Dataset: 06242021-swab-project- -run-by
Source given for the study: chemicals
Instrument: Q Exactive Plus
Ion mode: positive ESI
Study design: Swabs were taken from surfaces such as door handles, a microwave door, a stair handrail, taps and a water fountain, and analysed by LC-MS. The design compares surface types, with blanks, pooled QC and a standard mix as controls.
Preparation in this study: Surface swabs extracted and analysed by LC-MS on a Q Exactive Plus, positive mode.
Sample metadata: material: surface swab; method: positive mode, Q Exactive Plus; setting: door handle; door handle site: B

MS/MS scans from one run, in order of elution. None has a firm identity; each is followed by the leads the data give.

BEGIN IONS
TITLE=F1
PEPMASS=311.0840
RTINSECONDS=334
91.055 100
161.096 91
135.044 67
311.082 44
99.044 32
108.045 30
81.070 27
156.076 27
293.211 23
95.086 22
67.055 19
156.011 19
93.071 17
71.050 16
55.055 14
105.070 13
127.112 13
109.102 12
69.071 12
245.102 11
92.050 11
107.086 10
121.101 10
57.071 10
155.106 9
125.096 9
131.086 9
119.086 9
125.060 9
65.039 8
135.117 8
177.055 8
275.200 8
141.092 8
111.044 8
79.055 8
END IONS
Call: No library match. No formula scored well. By mass alone: 131.086 C10H11+, 125.060 C7H9O2+, 119.086 C9H11+, 111.044 C6H7O2+, 109.102 C8H13+, 108.045 C6H6NO+, 107.086 C8H11+, 105.070 C8H9+, 99.044 C5H7O2+, 95.086 C7H11+, 92.050 C6H6N+, 91.055 C7H7+.

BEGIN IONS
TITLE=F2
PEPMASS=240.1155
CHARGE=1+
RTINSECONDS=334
57.071 100 C4H9+
95.086 78 C7H11+
71.086 64 C5H11+
81.071 61 C6H9+
59.050 60 C3H7O+
55.055 57 C4H7+
67.055 53 C5H7+
56.966 53
164.079 46
183.174 43
105.034 41 C7H5O+
159.820 35
109.102 32 C8H13+
106.038 31
97.123 29
END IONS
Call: Ion formula probably C13H19ClNO+. This scan alone may not settle the call. Confidence 0.78.

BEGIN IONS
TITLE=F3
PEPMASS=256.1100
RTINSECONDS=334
71.086 100 C5H11+
126.055 84 C6H8NO2+
57.071 67 C4H9+
98.061 62 C5H8NO+
95.086 36 C7H11+
127.039 31
74.061 31 C3H8NO+
81.071 30 C6H9+
69.071 27 C5H9+
99.044 22 C5H7O2+
67.055 19 C5H7+
97.101 17 C7H13+
55.055 15 C4H7+
109.102 13 C8H13+
83.086 12 C6H11+
121.101 10 C9H13+
111.117 9 C8H15+
203.178 9
123.117 8 C9H15+
99.081 6 C6H11O+
101.922 6
134.077 6
238.981 5
END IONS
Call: Ion formula probably C13H19ClNO2+. The call may need more than this one scan. Confidence 0.59.
Structure candidates for C13H18ClNO2 [M+H]+, most likely first: Radafaxine, CC1NC(C)(C)COC1(O)c1cccc(Cl)c1: 20%; hydroxybupropion, CC(NC(C)(C)CO)C(=O)c1cccc(Cl)c1: 3%; 2-(4-chlorophenyl)-3,5,5-trimethylmorpholin-2-ol, CC1NC(C)(C)COC1(O)c1ccc(Cl)cc1: 3%; not listed: 74%

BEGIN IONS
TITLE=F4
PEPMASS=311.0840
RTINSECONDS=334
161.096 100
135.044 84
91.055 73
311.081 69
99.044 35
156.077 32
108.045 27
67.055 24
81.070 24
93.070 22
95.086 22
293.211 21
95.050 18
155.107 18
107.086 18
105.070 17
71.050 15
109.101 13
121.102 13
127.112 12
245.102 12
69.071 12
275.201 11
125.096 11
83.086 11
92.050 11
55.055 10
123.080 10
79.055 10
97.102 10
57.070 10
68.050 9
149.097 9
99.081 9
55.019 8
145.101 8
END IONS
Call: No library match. Tentative formulas, best first: C18H16O3P+ (score 0.37, explains 68%). By mass alone: 145.101 C11H13+, 109.101 C8H13+, 108.045 C6H6NO+, 107.086 C8H11+, 105.070 C8H9+, 99.081 C6H11O+, 99.044 C5H7O2+, 97.102 C7H13+, 95.086 C7H11+, 95.050 C6H7O+, 93.070 C7H9+, 92.050 C6H6N+, 91.055 C7H7+, 83.086 C6H11+, 79.055 C6H7+, 68.050 C4H6N+.

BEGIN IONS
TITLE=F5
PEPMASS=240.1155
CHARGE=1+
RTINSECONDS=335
57.071 100 C4H9+
95.086 83 C7H11+
56.966 65
71.086 61 C5H11+
55.055 60 C4H7+
81.071 55 C6H9+
109.101 49 C8H13+
83.086 41 C6H11+
59.050 40 C3H7O+
164.079 40
106.038 33
199.116 33
69.070 32 C5H9+
158.140 30
159.041 29
222.120 28
END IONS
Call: Ion formula probably C13H19ClNO+. This scan alone may not settle the call. Confidence 0.78.

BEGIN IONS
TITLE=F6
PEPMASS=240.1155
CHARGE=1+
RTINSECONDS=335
57.071 100 C4H9+
56.965 72
71.086 59 C5H11+
55.055 59 C4H7+
105.034 52 C7H5O+
109.101 49 C8H13+
95.086 47 C7H11+
66.886 42
106.037 40
81.071 38 C6H9+
164.079 38
79.054 37 C6H7+
208.122 36
59.050 33 C3H7O+
199.115 33
200.205 31
165.817 30
138.183 30
67.055 27 C5H7+
160.824 27
END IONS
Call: Ion formula probably C13H19ClNO+. This scan alone may not settle the call. Confidence 0.78.

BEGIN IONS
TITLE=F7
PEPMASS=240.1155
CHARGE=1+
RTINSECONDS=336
57.071 100 C4H9+
95.086 63 C7H11+
105.034 45 C7H5O+
81.071 41 C6H9+
109.101 40 C8H13+
56.965 38
164.079 30
185.102 28
59.050 28 C3H7O+
71.086 26 C5H11+
55.055 25 C4H7+
128.824 24
69.071 24 C5H9+
116.867 23
END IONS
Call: Ion formula probably C13H19ClNO+. Confidence 0.53.

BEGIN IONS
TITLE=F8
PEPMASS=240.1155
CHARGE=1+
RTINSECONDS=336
57.071 100 C4H9+
81.070 64 C6H9+
95.086 62 C7H11+
56.965 61
67.055 54 C5H7+
71.086 51 C5H11+
106.037 47
55.055 43 C4H7+
164.079 41
208.121 40
83.086 39 C6H11+
85.102 34 C6H13+
END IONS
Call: Ion formula probably C13H19ClNO+. This scan alone may not settle the call. Confidence 0.78.
